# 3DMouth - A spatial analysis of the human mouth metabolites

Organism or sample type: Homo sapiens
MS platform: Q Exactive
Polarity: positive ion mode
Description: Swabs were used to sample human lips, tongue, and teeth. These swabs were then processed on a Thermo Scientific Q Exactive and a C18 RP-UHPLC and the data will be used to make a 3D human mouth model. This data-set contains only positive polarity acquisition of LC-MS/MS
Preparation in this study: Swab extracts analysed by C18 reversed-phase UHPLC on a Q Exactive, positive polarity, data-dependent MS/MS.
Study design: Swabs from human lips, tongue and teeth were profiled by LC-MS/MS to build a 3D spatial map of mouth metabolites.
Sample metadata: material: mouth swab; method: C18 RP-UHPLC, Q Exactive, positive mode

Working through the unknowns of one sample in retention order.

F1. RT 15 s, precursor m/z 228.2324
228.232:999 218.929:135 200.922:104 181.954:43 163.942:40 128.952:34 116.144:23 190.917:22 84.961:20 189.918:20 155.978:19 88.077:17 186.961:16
Best ion formula, uncertain: C14H30NO+. This scan alone may not settle the call.

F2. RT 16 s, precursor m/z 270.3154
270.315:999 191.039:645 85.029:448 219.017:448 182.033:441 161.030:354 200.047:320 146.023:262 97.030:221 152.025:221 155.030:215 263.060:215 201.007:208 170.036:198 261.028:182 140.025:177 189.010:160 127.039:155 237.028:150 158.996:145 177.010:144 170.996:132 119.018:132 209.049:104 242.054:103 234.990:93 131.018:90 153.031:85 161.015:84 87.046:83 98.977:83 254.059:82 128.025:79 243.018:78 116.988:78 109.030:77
Best ion formula, uncertain: C18H40N+. This scan alone may not settle the call. Much of the strong signal is not assigned to this ion.

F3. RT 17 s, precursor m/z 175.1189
175.119:999[C6H15N4O2+ (precursor)] 116.071:693[C5H10NO2+ (CH5N3 lost)] 130.097:266[C5H12N3O+ (CH3NO lost)] 158.092:255[C6H12N3O2+ (NH3 lost)] 100.076:255[C5H10NO+ (CH5N3O lost)] 114.092:220 115.100:188 159.076:102 112.087:84[C5H10N3+ (CH5NO2 lost)] 113.071:71[C5H9N2O+ (CH6N2O lost)] 157.108:52[C6H13N4O+ (H2O lost)] 102.092:43[C5H12NO+ (CH3N3O lost)] 117.074:41 116.107:40 115.088:36 128.951:31 132.021:27 146.961:27 131.102:19 84.081:19 128.144:18 135.945:17 87.045:16 159.096:15
[M+H]+ of C6H14N4O2; best candidate, uncertain: Arginine, NC(N)=NCCCC(N)C(=O)O.
Ranked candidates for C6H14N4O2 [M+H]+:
0.63 Arginine, NC(N)=NCCCC(N)C(=O)O
0.37 none of these

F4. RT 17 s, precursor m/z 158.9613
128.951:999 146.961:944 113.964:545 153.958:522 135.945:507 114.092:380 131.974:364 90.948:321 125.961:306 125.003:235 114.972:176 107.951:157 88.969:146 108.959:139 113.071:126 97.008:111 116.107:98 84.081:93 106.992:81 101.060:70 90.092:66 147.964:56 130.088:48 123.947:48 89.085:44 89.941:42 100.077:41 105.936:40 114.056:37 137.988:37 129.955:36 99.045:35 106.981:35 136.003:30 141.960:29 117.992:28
Likely inorganic or metal-containing ion.

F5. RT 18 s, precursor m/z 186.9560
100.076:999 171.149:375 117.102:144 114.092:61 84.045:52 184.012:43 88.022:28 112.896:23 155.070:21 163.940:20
Likely inorganic or metal-containing ion. This scan alone may not settle the call.

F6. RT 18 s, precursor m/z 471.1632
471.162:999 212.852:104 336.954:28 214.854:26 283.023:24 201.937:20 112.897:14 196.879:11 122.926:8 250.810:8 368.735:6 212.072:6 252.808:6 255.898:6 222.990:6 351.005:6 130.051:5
Best ion formula, uncertain: C20H32KO10+. This ion alone may not settle the call.

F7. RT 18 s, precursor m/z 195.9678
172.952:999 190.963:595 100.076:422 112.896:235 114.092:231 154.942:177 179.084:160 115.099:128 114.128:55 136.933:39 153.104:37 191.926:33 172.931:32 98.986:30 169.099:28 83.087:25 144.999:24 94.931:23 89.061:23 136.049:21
Likely inorganic or metal-containing ion.

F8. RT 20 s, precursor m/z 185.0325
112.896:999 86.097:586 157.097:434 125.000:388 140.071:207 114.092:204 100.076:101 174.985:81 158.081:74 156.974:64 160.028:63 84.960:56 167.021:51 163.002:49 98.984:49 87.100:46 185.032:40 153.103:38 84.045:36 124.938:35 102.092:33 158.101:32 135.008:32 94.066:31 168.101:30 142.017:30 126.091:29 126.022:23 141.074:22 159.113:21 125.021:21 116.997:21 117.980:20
No confident formula. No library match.

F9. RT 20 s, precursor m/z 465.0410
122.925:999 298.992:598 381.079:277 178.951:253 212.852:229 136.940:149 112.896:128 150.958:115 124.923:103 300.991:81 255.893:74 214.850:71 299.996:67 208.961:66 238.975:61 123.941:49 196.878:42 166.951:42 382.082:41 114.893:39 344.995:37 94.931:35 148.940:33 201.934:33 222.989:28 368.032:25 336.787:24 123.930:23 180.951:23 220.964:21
Likely inorganic or metal-containing ion.

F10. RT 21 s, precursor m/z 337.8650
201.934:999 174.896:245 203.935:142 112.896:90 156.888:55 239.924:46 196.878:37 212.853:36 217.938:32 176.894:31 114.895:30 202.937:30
Likely inorganic or metal-containing ion.

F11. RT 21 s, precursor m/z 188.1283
188.128:999[C9H18NO3+ (precursor)] 100.076:411[C5H10NO+ (C4H8O2 lost)] 114.092:154[C6H12NO+ (C3H6O2 lost)] 184.012:116 171.149:108 86.097:85[C5H12N+] 171.055:51 84.081:46[C5H10N+] 117.102:43 114.893:39 112.896:38 130.086:36[C6H12NO2+ (C3H6O lost)] 160.097:30[C7H14NO3+ (C2H4 lost)] 145.076:28 147.025:28 144.113:23 101.079:23 115.100:22 126.091:20[C7H12NO+ (C2H6O2 lost)] 166.002:18 185.014:18 135.008:16 88.022:13 165.007:12 84.045:11 172.153:11 165.036:10 161.083:10 119.030:10 116.107:9 144.102:9 85.029:9
Best ion formula, uncertain: C9H18NO3+.

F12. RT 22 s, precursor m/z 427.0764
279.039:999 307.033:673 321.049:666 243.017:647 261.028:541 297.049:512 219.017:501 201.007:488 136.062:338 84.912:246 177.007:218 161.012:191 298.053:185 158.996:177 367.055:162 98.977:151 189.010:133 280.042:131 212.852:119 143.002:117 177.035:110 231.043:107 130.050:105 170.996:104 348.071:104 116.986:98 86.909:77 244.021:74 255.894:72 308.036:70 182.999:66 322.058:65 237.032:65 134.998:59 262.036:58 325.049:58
Neutral losses: C2H4O2 to 367.055. By mass alone: 130.050 C5H8NO3+. No confident formula. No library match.

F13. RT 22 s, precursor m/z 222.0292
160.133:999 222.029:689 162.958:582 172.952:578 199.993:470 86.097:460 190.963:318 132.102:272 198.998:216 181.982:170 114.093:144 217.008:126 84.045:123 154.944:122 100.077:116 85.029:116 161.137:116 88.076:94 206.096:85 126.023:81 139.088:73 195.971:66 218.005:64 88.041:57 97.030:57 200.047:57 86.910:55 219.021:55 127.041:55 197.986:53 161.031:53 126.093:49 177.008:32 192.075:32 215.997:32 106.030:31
The ion is C5H14KNO4P+. This ion alone may not settle the call. Much of the strong signal is not assigned to this ion.

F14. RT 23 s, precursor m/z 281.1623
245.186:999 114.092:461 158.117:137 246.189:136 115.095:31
Neutral losses: HCl to 245.186. By mass alone: 114.092 C6H12NO+. No confident formula. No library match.

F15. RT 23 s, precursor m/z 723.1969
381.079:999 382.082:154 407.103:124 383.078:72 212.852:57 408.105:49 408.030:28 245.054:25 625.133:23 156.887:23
Ranked ion formulas (unconfirmed): C23H40N4O20P+ (score 0.15, explains 86%). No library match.

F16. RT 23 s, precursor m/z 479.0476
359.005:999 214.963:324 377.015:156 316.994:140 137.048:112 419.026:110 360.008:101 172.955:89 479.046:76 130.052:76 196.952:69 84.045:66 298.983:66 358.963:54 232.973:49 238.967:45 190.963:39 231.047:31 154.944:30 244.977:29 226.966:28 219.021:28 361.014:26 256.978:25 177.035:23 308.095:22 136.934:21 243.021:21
Likely inorganic or metal-containing ion. This scan alone may not settle the call.
